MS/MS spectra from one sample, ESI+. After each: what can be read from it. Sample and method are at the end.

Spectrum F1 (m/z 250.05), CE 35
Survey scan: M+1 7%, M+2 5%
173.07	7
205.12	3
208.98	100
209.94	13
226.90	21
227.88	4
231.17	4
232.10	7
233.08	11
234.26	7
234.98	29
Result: Reads as inorganic or metal-containing ion. A better scan would help confirm this. Retention 10.8 min.

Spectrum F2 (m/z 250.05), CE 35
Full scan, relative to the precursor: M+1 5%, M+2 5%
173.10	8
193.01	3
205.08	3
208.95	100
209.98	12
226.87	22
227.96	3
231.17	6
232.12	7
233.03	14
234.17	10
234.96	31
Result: Reads as inorganic or metal-containing ion. A better scan would help confirm this. Retention 10.9 min.

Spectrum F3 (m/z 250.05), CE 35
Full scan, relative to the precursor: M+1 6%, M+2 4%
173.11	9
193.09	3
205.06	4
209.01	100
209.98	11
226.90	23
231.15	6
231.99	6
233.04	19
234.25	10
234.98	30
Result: Reads as inorganic or metal-containing ion. A better scan would help confirm this. Retention 10.7 min.

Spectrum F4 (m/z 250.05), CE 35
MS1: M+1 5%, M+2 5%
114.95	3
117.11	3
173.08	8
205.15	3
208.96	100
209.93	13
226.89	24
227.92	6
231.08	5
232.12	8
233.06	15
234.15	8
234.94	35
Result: Reads as inorganic or metal-containing ion. A better scan would help confirm this. Retention 10.9 min.

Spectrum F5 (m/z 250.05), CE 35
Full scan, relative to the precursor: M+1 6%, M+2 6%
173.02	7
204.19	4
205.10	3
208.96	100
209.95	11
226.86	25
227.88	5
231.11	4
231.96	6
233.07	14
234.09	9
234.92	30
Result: Reads as inorganic or metal-containing ion. A better scan would help confirm this. Retention 10.7 min.

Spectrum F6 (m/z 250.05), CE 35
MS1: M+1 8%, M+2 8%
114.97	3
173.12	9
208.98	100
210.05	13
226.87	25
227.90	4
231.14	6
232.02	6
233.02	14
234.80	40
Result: Reads as inorganic or metal-containing ion. A better scan would help confirm this. Retention 10.7 min.

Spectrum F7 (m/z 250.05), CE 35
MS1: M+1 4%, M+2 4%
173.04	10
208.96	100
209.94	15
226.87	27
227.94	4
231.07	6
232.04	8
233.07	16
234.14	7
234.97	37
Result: Reads as inorganic or metal-containing ion. A better scan would help confirm this. Retention 10.8 min.

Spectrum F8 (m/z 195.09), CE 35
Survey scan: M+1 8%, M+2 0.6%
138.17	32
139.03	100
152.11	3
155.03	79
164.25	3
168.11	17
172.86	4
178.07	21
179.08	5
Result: Best ion formula, uncertain: C8H11N4O2+. The call may need more than this one scan. Retention 10.7 min.

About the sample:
Listed for the study as a whole: Physcomitrium patens, blank sample
Instrument: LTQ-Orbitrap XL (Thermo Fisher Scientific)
Sample metadata: tissue: gametophore; organism: Physcomitrium patens; treatment: 14C treatment
Data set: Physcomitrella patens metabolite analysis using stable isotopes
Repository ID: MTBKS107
